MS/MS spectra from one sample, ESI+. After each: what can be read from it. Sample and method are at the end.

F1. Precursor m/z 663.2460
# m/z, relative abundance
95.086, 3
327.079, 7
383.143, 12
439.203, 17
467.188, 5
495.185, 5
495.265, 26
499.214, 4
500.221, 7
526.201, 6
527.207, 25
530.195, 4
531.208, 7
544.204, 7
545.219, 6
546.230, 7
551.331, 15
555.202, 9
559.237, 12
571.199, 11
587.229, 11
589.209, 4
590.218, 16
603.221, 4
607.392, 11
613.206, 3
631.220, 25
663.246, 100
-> Best ion formula, uncertain: C37H35N4O8+. Likely class: Tetrapyrroles and derivatives. Estimated probability 0.67. Retention 11.3 min.
Assigned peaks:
  95.086 = C7H11+
  439.203 = C28H27N2O3+
  467.188 = C31H23N4O+
  495.185 = C34H25NO3+•
  526.201 = C35H28NO4+
  546.230 = C35H32NO5+
  559.237 = C36H33NO5+•
  571.199 = C34H27N4O5+ loss of C3H8O3
  587.229 = C35H31N4O5+ loss of C2H4O3
  589.209 = C34H29N4O6+ loss of C3H6O2
  590.218 = C36H32NO7+ loss of CH3N3O
  631.220 = C36H31N4O7+ loss of CH4O
  663.246 = C37H35N4O8+ (precursor)
Ranked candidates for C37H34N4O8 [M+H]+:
  C=CC1=C(C)c2cc3[nH]c(cc4[nH]c(cc5nc(cc1n2)C1(C)C5=CC=C(C(=O)OC)C1C(=O)OC)c(C)c4C(=O)O)c(C(=O)OC)c3C 18%
  something else 82%

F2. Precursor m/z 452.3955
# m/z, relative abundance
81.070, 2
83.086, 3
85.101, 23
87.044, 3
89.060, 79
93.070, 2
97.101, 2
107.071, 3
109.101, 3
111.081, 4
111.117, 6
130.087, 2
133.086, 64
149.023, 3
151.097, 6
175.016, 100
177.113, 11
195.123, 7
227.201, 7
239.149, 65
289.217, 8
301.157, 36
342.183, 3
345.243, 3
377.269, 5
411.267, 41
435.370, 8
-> C24H54NO6+; most likely C24H50O6 as [M+NH4]+. No structure assigned. Estimated probability 0.74. Retention 11.3 min.
Assigned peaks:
  85.101 = C6H13+
  111.117 = C8H15+
  151.097 = C6H15O4+
  195.123 = C8H19O5+
  227.201 = C14H27O2+
  239.149 = C10H23O6+
  435.370 = C24H51O6+ loss of NH3
Ranked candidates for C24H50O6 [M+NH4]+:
  CCCCCCCCCCCCCCOCCOCCOCCOCCOCCO 45%
  CCCCCCCCOCCOCCOCCOCCOCCOCCCCCC 8%
  something else 47%

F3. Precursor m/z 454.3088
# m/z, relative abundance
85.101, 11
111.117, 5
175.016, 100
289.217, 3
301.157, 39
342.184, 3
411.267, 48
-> Fragments with one fitting formula: 111.117 C8H15+, 85.101 C6H13+. Ranked ion formulas (unconfirmed): C25H45NO4P+ (score 0.28, explains 92%). Retention 11.3 min.

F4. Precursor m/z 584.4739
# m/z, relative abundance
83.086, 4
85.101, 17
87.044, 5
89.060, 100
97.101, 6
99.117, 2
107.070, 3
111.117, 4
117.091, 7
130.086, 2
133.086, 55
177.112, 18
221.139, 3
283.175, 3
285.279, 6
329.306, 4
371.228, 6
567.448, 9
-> Tentatively CCCCCCCCCCCCCCOCCOCCOCCOCCOCCOCCOCCOCCO or a related isomer (C30H62O9, [M+NH4]+). Likely class: Organooxygen compounds. Estimated probability 0.53. Retention 11.3 min.
Assigned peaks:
  83.086 = C6H11+
  85.101 = C6H13+
  87.044 = C4H7O2+
  89.060 = C4H9O2+
  97.101 = C7H13+
  117.091 = C6H13O2+
  285.279 = C18H37O2+
  371.228 = C16H35O9+
  567.448 = C30H63O9+ loss of NH3
Ranked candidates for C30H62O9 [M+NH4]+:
  CCCCCCCCCCCCCCOCCOCCOCCOCCOCCOCCOCCOCCO 45%
  something else 55%

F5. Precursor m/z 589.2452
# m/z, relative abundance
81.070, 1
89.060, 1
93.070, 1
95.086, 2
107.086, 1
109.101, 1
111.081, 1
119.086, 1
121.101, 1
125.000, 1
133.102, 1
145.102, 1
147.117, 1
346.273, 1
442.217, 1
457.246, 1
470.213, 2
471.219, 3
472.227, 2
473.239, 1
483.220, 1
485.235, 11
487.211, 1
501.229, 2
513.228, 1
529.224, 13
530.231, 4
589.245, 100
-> Best ion formula, uncertain: C35H33N4O5+. Estimated probability 0.54. Retention 11.3 min.
Assigned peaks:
  81.070 = C6H9+
  93.070 = C7H9+
  95.086 = C7H11+
  107.086 = C8H11+
  109.101 = C8H13+
  111.081 = C7H11O+
  119.086 = C9H11+
  121.101 = C9H13+
  145.102 = C11H13+
  147.117 = C11H15+
  442.217 = C32H28NO+
  470.213 = C33H28NO2+
  472.227 = C33H30NO2+
  483.220 = C32H27N4O+
  485.235 = C32H29N4O+
  501.229 = C32H29N4O2+ loss of C3H4O3
  513.228 = C33H29N4O2+ loss of C2H4O3
  529.224 = C33H29N4O3+ loss of C2H4O2
  589.245 = C35H33N4O5+ (precursor)
Ranked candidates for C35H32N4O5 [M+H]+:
  C=CC1=C(C)c2cc3[nH]c(c(C=CC(=O)O)c3C)c3c4nc(cc5[nH]c(cc1n2)c(C)c5CC)C(C)=C4C(=O)C3C(=O)OC 26%
  something else 74%

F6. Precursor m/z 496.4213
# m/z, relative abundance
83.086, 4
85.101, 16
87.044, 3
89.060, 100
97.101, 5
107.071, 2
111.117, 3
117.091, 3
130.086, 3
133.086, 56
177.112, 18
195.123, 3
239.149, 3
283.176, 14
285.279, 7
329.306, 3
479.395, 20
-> Tentatively 3,6,9,12,15,18-Hexaoxadotriacontan-1-ol, CCCCCCCCCCCCCCOCCOCCOCCOCCOCCOCCO or a related isomer (C26H54O7, [M+NH4]+). Likely class: Organooxygen compounds. Estimated probability 0.52. Retention 11.3 min.
Assigned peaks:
  85.101 = C6H13+
  97.101 = C7H13+
  283.176 = C12H27O7+
  479.395 = C26H55O7+ loss of NH3
Ranked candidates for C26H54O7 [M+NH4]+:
  3,6,9,12,15,18-Hexaoxadotriacontan-1-ol, CCCCCCCCCCCCCCOCCOCCOCCOCCOCCOCCO 46%
  something else 54%

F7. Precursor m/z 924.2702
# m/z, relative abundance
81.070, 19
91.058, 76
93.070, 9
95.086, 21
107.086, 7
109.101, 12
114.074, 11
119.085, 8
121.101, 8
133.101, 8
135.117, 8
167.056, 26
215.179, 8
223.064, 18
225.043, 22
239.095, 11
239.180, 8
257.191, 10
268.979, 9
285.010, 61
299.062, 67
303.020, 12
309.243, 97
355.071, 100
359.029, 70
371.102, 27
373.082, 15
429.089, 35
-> Reads as siloxane background ion. Estimated probability 0.95. Retention 11.4 min.

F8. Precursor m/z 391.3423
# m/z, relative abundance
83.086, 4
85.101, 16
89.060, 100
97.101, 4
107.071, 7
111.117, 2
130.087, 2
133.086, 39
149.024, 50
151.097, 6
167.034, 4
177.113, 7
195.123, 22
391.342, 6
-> [M+H]+ of C22H46O5; probably 2-[2-[2-(2-tetradecoxyethoxy)ethoxy]ethoxy]ethanol, CCCCCCCCCCCCCCOCCOCCOCCOCCO or a near isomer. Likely class: Organooxygen compounds. Estimated probability 0.71. Retention 11.4 min.
Assigned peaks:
  83.086 = C6H11+
  85.101 = C6H13+
  107.071 = C4H11O3+
  151.097 = C6H15O4+
  195.123 = C8H19O5+
  391.342 = C22H47O5+ (precursor)
Ranked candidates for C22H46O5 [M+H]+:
  2-[2-[2-(2-tetradecoxyethoxy)ethoxy]ethoxy]ethanol, CCCCCCCCCCCCCCOCCOCCOCCOCCO 71%
  something else 29%

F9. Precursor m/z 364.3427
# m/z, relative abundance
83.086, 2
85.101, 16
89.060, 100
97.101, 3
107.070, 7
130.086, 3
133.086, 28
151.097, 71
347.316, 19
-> Tentatively 2-[2-(2-tetradecoxyethoxy)ethoxy]ethanol, CCCCCCCCCCCCCCOCCOCCOCCO or a related isomer (C20H42O4, [M+NH4]+). Likely class: Organooxygen compounds. Estimated probability 0.53. Retention 11.4 min.
Assigned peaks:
  85.101 = C6H13+
  107.070 = C4H11O3+
  151.097 = C6H15O4+
  347.316 = C20H43O4+ loss of NH3
Ranked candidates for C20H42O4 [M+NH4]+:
  2-[2-(2-tetradecoxyethoxy)ethoxy]ethanol, CCCCCCCCCCCCCCOCCOCCOCCO 45%
  something else 55%

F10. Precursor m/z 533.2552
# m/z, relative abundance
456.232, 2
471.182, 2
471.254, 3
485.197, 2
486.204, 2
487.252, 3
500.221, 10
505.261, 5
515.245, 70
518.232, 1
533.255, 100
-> C33H33N4O3+; most likely C33H32N4O3 as [M+H]+. No structure assigned. Likely class: Tetrapyrroles and derivatives. Estimated probability 0.81. Retention 11.4 min.
Assigned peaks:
  471.254 = C32H31N4+ loss of CH2O3
  487.252 = C32H31N4O+ loss of CH2O2
  500.221 = C32H28N4O2+•
  505.261 = C32H33N4O2+ loss of CO
  515.245 = C33H31N4O2+ loss of H2O
  533.255 = C33H33N4O3+ (precursor)

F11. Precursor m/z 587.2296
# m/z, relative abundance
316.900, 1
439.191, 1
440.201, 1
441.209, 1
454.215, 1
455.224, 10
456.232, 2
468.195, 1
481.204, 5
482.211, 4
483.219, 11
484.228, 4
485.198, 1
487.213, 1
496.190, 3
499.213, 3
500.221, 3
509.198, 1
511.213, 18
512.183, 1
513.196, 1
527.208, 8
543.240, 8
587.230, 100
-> C35H31N4O5+; most likely C35H30N4O5 as [M+H]+. No structure assigned. Likely class: Tetrapyrroles and derivatives. Estimated probability 0.74. Retention 11.5 min.
Assigned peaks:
  440.201 = C32H26NO+
  456.232 = C33H30NO+
  484.228 = C34H30NO2+
  485.198 = C31H25N4O2+
  487.213 = C31H27N4O2+
  496.190 = C32H24N4O2+•
  499.213 = C32H27N4O2+ loss of C3H4O3
  500.221 = C32H28N4O2+•
  511.213 = C33H27N4O2+ loss of C2H4O3
  527.208 = C33H27N4O3+ loss of C2H4O2
  543.240 = C34H31N4O3+ loss of CO2
  587.230 = C35H31N4O5+ (precursor)
Ranked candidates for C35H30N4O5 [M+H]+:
  C=CC1=C(C)c2cc3[nH]c(c(C=CC(=O)O)c3C)c3c4nc(cc5[nH]c(cc1n2)c(C)c5C=C)C(C)=C4C(=O)C3C(=O)OC 44%
  something else 56%

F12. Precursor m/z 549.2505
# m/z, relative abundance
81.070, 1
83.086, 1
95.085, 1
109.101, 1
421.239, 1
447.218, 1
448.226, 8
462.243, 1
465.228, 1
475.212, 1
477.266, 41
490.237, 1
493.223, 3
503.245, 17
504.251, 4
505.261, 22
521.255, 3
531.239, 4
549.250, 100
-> Tentatively C=Cc1c(C)c2cc3nc4c5c6nc(cc7[nH]c(cc1[nH]2)c(C)c7CC)C(C)=C6C(=O)OC5(O)C(=O)CCC4C3C or a related isomer (C33H32N4O4, [M+H]+). Likely class: Tetrapyrroles and derivatives. Estimated probability 0.51. Retention 11.5 min.
Assigned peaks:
  448.226 = C29H28N4O+•
  477.266 = C31H33N4O+ loss of C2O3
  503.245 = C32H31N4O2+ loss of CH2O2
  505.261 = C32H33N4O2+ loss of CO2
  521.255 = C32H33N4O3+ loss of CO
  531.239 = C33H31N4O3+ loss of H2O
  549.250 = C33H33N4O4+ (precursor)
Ranked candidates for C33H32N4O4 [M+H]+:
  C=Cc1c(C)c2cc3nc4c5c6nc(cc7[nH]c(cc1[nH]2)c(C)c7CC)C(C)=C6C(=O)OC5(O)C(=O)CCC4C3C 35%
  C=CC1=C(C)c2cc3[nH]c(c4c5[nH]c(cc6nc(cc1n2)C(C)=C6CC)c(C)c5C(=O)OC4=O)C(CCC=O)C3C (in silico) 4%
  something else 61%

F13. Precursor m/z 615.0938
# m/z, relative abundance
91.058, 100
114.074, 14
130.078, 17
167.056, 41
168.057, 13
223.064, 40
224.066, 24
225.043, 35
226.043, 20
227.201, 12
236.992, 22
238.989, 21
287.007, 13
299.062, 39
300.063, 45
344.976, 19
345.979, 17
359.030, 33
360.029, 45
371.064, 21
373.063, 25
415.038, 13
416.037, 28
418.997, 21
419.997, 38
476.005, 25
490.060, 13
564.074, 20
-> Unknown. Retention 11.5 min.

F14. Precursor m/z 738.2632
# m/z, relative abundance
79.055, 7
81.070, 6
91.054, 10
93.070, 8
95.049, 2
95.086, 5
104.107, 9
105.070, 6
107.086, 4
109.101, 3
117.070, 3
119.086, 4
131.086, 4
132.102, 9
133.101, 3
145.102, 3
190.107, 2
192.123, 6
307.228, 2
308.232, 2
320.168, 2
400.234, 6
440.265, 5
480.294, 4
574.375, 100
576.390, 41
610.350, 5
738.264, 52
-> Fragments with one fitting formula: 132.102 C6H14NO2+, 105.070 C8H9+, 104.107 C5H14NO+, 93.070 C7H9+, 91.054 C7H7+, 81.070 C6H9+, 79.055 C6H7+. Retention 11.5 min.

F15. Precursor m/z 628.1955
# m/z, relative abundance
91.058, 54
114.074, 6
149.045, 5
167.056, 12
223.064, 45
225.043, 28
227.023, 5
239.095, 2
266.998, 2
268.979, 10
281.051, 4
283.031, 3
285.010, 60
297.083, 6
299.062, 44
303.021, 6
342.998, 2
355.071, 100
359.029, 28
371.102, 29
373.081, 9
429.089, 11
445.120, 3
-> Reads as siloxane background ion. Estimated probability 0.95. Retention 11.5 min.

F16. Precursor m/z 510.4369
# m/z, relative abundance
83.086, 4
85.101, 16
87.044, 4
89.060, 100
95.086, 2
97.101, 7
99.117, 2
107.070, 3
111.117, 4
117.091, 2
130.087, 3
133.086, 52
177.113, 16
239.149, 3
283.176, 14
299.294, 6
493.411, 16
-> Tentatively CCCCCCCCCCCCCCCOCCOCCOCCOCCOCCOCCO or a related isomer (C27H56O7, [M+NH4]+). Likely class: Organooxygen compounds. Estimated probability 0.50. Retention 11.6 min.
Assigned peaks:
  85.101 = C6H13+
  97.101 = C7H13+
  283.176 = C12H27O7+
  493.411 = C27H57O7+ loss of NH3
Ranked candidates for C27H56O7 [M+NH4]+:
  CCCCCCCCCCCCCCCOCCOCCOCCOCCOCCOCCO 50%
  something else 50%

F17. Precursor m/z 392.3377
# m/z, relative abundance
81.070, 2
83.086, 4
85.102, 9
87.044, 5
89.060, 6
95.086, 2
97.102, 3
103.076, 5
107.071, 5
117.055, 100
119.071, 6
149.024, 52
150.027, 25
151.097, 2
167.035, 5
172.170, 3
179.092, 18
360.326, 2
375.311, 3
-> C21H46NO5+; most likely C21H42O5 as [M+NH4]+. No structure assigned. A better scan would help confirm this. Estimated probability 0.81. Retention 11.6 min.
Assigned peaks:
  83.086 = C6H11+
  85.102 = C6H13+
  87.044 = C4H7O2+
  103.076 = C5H11O2+
  107.071 = C4H11O3+
  117.055 = C5H9O3+
  119.071 = C5H11O3+
  179.092 = C7H15O5+
Ranked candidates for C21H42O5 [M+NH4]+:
  CCCCCCCCCCCCCCOCCOCCOCC(=O)OC (in silico) 14%
  something else 86%

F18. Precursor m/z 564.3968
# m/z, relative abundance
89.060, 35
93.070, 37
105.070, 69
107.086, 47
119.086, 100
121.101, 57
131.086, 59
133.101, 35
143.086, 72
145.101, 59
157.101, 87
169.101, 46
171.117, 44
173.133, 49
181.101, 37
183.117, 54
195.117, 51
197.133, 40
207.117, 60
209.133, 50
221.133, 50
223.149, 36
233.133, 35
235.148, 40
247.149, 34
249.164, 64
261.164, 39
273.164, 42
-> Fragments with one fitting formula: 173.133 C13H17+, 171.117 C13H15+, 169.101 C13H13+, 157.101 C12H13+, 145.101 C11H13+, 143.086 C11H11+, 131.086 C10H11+, 121.101 C9H13+, 119.086 C9H11+, 107.086 C8H11+, 105.070 C8H9+, 93.070 C7H9+, 89.060 C4H9O2+. Often a marker: 89.060 (polyethylene glycol unit); isomers are possible. Retention 11.6 min.

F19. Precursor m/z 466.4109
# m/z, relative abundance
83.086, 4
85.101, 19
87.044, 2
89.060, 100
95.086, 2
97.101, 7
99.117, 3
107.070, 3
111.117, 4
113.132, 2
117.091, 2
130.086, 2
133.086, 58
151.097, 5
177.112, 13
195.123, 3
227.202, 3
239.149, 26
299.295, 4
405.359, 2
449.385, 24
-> Tentatively CCCCCCCCCCCCCCCOCCOCCOCCOCCOCCO or a related isomer (C25H52O6, [M+NH4]+). Likely class: Organooxygen compounds. Estimated probability 0.53. Retention 11.6 min.
Assigned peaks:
  83.086 = C6H11+
  85.101 = C6H13+
  97.101 = C7H13+
  151.097 = C6H15O4+
  239.149 = C10H23O6+
  449.385 = C25H53O6+ loss of NH3
Ranked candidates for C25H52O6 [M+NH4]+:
  CCCCCCCCCCCCCCCOCCOCCOCCOCCOCCO 53%
  something else 47%

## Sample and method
Source given for the study: environmental samples
MS platform: Q Exactive
Material: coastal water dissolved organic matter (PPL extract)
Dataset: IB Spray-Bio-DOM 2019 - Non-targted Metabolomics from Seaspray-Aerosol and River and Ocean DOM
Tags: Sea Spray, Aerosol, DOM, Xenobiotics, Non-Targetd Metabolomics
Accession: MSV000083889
